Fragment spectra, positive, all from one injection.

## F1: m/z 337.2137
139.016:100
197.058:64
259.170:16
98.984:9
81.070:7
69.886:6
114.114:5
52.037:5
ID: Tentative formulas, best first: C16H34O5P+ (68% of fragment height); C21H30NaO2+ (80% of fragment height). Top candidate: [M+H]+ of C16H33O5P. Under C16H34O5P+: main product ions: 197.058 C6H14O5P+, 139.016 C3H8O4P+, 98.984 H4O4P+, 81.070 C6H9+. RT = 21.7 min

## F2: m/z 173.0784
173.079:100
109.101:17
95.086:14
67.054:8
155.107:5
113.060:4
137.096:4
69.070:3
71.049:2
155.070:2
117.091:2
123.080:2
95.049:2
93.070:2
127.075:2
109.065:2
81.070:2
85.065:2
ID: C6H14NaO4+; most likely C6H14O4 as [M+Na]+. No structure assigned. RT = 21.8 min

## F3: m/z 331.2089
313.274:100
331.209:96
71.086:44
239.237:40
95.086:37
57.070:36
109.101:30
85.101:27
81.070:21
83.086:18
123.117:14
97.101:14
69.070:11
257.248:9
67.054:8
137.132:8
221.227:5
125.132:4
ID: Ion formula probably C13H27N6O4+. This spectrum alone may not be enough to confirm it. Estimated probability 0.66. RT = 21.8 min.
Peak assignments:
331.209 precursor
125.132 C9H17+
123.117 C9H15+
109.101 C8H13+
97.101 C7H13+
95.086 C7H11+
85.101 C6H13+
83.086 C6H11+
81.070 C6H9+
71.086 C5H11+
69.070 C5H9+
67.054 C5H7+
57.070 C4H9+

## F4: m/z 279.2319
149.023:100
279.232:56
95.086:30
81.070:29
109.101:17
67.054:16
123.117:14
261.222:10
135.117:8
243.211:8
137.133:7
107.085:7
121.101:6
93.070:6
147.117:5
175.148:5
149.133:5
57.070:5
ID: Ion formula C18H31O2+; adduct and structure open. Estimated probability 1.00. RT = 21.8 min.
Peak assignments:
279.232 precursor
261.222 C18H29O+ loss of H2O
243.211 C18H27+ loss of 2 H2O
175.148 C13H19+ loss of C5H12O2
149.133 C11H17+ loss of C7H14O2
147.117 C11H15+ loss of C7H16O2
137.133 C10H17+ loss of C8H14O2
135.117 C10H15+ loss of C8H16O2
123.117 C9H15+ loss of C9H16O2
109.101 C8H13+ loss of C10H18O2
107.085 C8H11+ loss of C10H20O2
95.086 C7H11+ loss of C11H20O2
93.070 C7H9+ loss of C11H22O2
81.070 C6H9+ loss of C12H22O2
67.054 C5H7+
57.070 C4H9+

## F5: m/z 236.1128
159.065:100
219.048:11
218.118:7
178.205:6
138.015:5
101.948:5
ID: [M+NH4]+ of C9H14O6; best candidate, uncertain: triacetin, CC(=O)OCC(COC(C)=O)OC(C)=O. Estimated probability 0.52. RT = 21.9 min.
Possible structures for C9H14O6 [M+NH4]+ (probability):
triacetin, CC(=O)OCC(COC(C)=O)OC(C)=O 52%
none of these 48%
Peak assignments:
159.065 C7H11O4+ loss of C2H7NO2

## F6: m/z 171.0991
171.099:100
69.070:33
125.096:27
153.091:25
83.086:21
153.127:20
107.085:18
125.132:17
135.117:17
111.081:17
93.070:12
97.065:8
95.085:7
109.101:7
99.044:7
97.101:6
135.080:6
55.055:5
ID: Small ions: 99.044 C5H7O2+, 97.065 C6H9O+. RT = 22.0 min

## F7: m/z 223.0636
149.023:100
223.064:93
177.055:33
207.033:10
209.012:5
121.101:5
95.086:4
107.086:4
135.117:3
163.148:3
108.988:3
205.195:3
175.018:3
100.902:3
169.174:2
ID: Probably not a sample metabolite as such: calcium adduct ion, CaC10H15O3+. Estimated probability 0.57. RT = 22.0 min

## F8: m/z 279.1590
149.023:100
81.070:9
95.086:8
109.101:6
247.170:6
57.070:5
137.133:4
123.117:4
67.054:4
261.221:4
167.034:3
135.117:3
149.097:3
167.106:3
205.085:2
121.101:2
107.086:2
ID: C16H23O4+; most likely C16H22O4 as [M+H]+. No structure assigned. Estimated probability 0.96. RT = 22.0 min.
Possible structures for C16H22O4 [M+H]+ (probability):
Dibutyl phthalate, CCCCOC(=O)c1ccccc1C(=O)OCCCC 30%
Diisobutyl phthalate, CC(C)COC(=O)c1ccccc1C(=O)OCC(C)C 8%
none of these 62%
Peak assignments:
149.023 C8H5O3+ loss of C8H18O
109.101 C8H13+ loss of C8H10O4
95.086 C7H11+ loss of C9H12O4
81.070 C6H9+ loss of C10H14O4
57.070 C4H9+

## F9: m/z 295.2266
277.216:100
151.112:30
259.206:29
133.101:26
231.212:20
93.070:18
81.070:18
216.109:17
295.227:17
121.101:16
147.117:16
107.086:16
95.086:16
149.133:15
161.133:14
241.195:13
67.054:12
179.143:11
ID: Probably FA 18:3;O, C18H30O3, as [M+H]+. Estimated probability 0.71. RT = 22.0 min.
Peak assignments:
295.227 precursor
277.216 C18H29O2+ loss of H2O
259.206 C18H27O+ loss of 2 H2O
241.195 C18H25+ loss of 3 H2O
231.212 C17H27+ loss of CH2O2 + H2O
179.143 C12H19O+ loss of C6H12O2
161.133 C12H17+ loss of C6H14O3
151.112 C10H15O+ loss of C8H16O2
149.133 C11H17+ loss of C7H14O3
147.117 C11H15+ loss of C7H16O3
133.101 C10H13+ loss of C8H18O3
107.086 C8H11+ loss of C10H20O3
95.086 C7H11+
93.070 C7H9+
81.070 C6H9+
67.054 C5H7+

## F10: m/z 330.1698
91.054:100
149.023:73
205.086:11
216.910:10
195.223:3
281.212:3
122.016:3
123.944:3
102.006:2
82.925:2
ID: [M+NH4]+ of C19H20O4; probably Benzyl butyl phthalate, CCCCOC(=O)c1ccccc1C(=O)OCc1ccccc1 or a near isomer. Likely class: Benzene and substituted derivatives. Estimated probability 0.79. RT = 22.1 min.
Possible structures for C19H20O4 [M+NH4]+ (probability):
Benzyl butyl phthalate, CCCCOC(=O)c1ccccc1C(=O)OCc1ccccc1 79%
none of these 21%
Peak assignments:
205.086 C12H13O3+ loss of C7H11NO
149.023 C8H5O3+ loss of C11H19NO
91.054 C7H7+

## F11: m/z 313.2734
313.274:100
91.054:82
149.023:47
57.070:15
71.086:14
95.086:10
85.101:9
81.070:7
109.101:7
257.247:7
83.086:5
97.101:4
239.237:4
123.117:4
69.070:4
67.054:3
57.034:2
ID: Tentatively the lipid MG 16:0 (C19H38O4, [M+H-H2O]+). Estimated probability 0.57. RT = 22.1 min.
Peak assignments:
313.274 precursor
257.247 C16H33O2+ loss of C3H4O
239.237 C16H31O+ loss of C3H6O2
123.117 C9H15+ loss of C10H22O3
109.101 C8H13+
97.101 C7H13+
95.086 C7H11+
91.054 C7H7+
85.101 C6H13+
83.086 C6H11+
81.070 C6H9+
71.086 C5H11+
69.070 C5H9+
57.070 C4H9+

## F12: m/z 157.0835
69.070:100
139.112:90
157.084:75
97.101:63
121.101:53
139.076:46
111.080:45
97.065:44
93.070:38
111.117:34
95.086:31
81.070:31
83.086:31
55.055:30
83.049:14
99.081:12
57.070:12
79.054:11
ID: C6H14NaO3+; most likely C6H14O3 as [M+Na]+. No structure assigned. RT = 22.1 min

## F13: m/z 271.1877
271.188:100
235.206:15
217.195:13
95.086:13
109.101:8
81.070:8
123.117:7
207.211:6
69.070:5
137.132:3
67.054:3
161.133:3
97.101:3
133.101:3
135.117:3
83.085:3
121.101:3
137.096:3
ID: Small ions: 69.070 C5H9+, 67.054 C5H7+. RT = 22.2 min

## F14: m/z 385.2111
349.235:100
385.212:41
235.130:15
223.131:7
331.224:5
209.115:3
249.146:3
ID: C19H35ClNaO4+; most likely C19H35ClO4 as [M+Na]+. No structure assigned. Likely class: Fatty Acyls. Estimated probability 0.86. RT = 22.2 min.
Peak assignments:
385.212 precursor
349.235 C19H34NaO4+ loss of HCl
235.130 C12H20NaO3+ loss of C7H15ClO
223.131 C11H20NaO3+ loss of C8H15ClO

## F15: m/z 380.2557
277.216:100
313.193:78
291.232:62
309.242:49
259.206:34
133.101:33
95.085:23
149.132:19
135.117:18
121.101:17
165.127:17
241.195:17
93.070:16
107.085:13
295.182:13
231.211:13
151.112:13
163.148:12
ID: Tentative formulas, best first: C18H39NO5P+ (96% of fragment height). Small ions: 165.127 C11H17O+, 163.148 C12H19+, 151.112 C10H15O+, 149.132 C11H17+, 135.117 C10H15+, 133.101 C10H13+, 107.085 C8H11+, 95.085 C7H11+, 93.070 C7H9+. RT = 22.2 min

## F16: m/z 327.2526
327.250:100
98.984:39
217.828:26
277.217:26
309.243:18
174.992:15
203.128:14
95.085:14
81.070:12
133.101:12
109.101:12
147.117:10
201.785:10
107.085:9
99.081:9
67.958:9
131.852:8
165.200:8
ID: Ion formula probably C19H35O4+. Estimated probability 0.51. RT = 22.2 min.
Peak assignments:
327.250 precursor
309.243 C19H33O3+ loss of H2O
277.217 C18H29O2+ loss of CH6O2
203.128 C10H19O4+ loss of C9H16
147.117 C11H15+ loss of C8H20O4
133.101 C10H13+ loss of C9H22O4
109.101 C8H13+
107.085 C8H11+
99.081 C6H11O+
95.085 C7H11+
81.070 C6H9+

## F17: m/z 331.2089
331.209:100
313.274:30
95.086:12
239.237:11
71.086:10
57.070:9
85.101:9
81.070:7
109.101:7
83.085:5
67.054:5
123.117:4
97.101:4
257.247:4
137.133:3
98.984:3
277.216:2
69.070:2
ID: Small ions: 137.133 C10H17+, 123.117 C9H15+, 109.101 C8H13+, 97.101 C7H13+, 95.086 C7H11+, 85.101 C6H13+, 83.085 C6H11+, 81.070 C6H9+, 71.086 C5H11+, 69.070 C5H9+, 67.054 C5H7+, 57.070 C4H9+. RT = 22.2 min

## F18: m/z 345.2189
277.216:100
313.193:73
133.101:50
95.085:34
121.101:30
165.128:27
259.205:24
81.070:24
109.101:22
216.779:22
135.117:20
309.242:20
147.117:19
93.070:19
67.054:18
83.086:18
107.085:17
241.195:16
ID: Tentative formulas, best first: C18H34O4P+ (91% of fragment height); C20H34KO2+ (91% of fragment height). Losses from the precursor: CH4O to 313.193, HCl to 309.242. Small ions: 165.128 C11H17O+, 147.117 C11H15+, 135.117 C10H15+, 133.101 C10H13+, 109.101 C8H13+, 107.085 C8H11+, 95.085 C7H11+, 93.070 C7H9+, 83.086 C6H11+, 81.070 C6H9+, 67.054 C5H7+. RT = 22.3 min

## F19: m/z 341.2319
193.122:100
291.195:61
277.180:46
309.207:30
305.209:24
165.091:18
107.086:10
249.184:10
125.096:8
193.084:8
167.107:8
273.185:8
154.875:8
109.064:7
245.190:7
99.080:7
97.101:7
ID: Ion formula probably C19H33O5+. Estimated probability 0.51. RT = 22.3 min.
Peak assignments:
309.207 C18H29O4+ loss of CH4O
291.195 C18H27O3+ loss of CH6O2
277.180 C17H25O3+ loss of C2H8O2
273.185 C18H25O2+ loss of CH8O3
245.190 C17H25O+ loss of C2H8O4
193.122 C12H17O2+ loss of C7H16O3
167.107 C10H15O2+ loss of C9H18O3
165.091 C10H13O2+ loss of C9H20O3
125.096 C8H13O+
109.064 C7H9O+
107.086 C8H11+
99.080 C6H11O+
97.101 C7H13+

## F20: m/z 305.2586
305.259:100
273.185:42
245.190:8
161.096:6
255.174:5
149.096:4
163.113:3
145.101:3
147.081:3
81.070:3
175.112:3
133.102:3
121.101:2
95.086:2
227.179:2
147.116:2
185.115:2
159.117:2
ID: Small ions: 149.096 C10H13O+, 145.101 C11H13+, 133.102 C10H13+, 95.086 C7H11+, 81.070 C6H9+. RT = 22.4 min

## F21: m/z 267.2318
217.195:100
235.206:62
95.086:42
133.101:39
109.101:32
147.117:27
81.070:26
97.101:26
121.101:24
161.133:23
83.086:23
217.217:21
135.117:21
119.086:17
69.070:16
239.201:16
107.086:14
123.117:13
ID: Tentatively the lipid FA 16:1;O methyl ester (C17H32O3, [M+H-H2O]+). Estimated probability 0.54. RT = 22.4 min.
Peak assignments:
239.201 C15H27O2+ loss of C2H4
235.206 C16H27O+ loss of CH4O
217.195 C16H25+ loss of CH6O2
135.117 C10H15+ loss of C7H16O2
133.101 C10H13+ loss of C7H18O2
123.117 C9H15+ loss of C8H16O2
119.086 C9H11+ loss of C8H20O2
109.101 C8H13+ loss of C9H18O2
107.086 C8H11+ loss of C9H20O2
97.101 C7H13+ loss of C10H18O2
95.086 C7H11+ loss of C10H20O2
83.086 C6H11+ loss of C11H20O2
81.070 C6H9+ loss of C11H22O2
69.070 C5H9+ loss of C12H22O2

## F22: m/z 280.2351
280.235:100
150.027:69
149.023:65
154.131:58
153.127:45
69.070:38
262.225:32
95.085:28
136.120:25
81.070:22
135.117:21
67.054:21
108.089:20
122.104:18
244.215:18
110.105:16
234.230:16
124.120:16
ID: Losses from the precursor: H2O to 262.225, 2 H2O to 244.215, CH2O2 to 234.230. Small ions: 69.070 C5H9+, 67.054 C5H7+. RT = 22.5 min

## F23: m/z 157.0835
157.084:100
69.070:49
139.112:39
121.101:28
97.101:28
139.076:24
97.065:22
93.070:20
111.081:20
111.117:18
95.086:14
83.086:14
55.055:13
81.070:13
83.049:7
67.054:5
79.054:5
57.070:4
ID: C6H14NaO3+; most likely C6H14O3 as [M+Na]+. No structure assigned. RT = 22.5 min

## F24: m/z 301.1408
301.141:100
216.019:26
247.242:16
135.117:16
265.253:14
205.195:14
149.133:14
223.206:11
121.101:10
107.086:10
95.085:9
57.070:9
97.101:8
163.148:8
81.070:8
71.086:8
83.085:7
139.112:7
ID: Ion formula C16H22NaO4+; adduct and structure open. Likely class: Benzene and substituted derivatives. This ion alone may not settle the call. Estimated probability 0.98. RT = 22.5 min.
Peak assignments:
301.141 precursor
163.148 C12H19+ loss of C4H3NaO4
149.133 C11H17+ loss of C5H5NaO4
139.112 C9H15O+ loss of C7H7NaO3
135.117 C10H15+ loss of C6H7NaO4
107.086 C8H11+ loss of C8H11NaO4
97.101 C7H13+
95.085 C7H11+
83.085 C6H11+
81.070 C6H9+
71.086 C5H11+
57.070 C4H9+

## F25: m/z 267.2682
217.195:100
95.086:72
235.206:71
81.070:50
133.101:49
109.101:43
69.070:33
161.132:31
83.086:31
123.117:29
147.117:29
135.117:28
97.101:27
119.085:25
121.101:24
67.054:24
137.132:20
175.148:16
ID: Ion formula C18H35O+; adduct and structure open. Estimated probability 0.92. RT = 22.5 min.
Peak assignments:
137.132 C10H17+ loss of C8H18O
135.117 C10H15+ loss of C8H20O
123.117 C9H15+ loss of C9H20O
109.101 C8H13+ loss of C10H22O
97.101 C7H13+ loss of C11H22O
95.086 C7H11+ loss of C11H24O
83.086 C6H11+ loss of C12H24O
81.070 C6H9+ loss of C12H26O
69.070 C5H9+ loss of C13H26O
67.054 C5H7+

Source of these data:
Source given for the study: environmental samples
Run details: material: algae extract; extract: PPL solid-phase extraction; method: laboratory 24
Study: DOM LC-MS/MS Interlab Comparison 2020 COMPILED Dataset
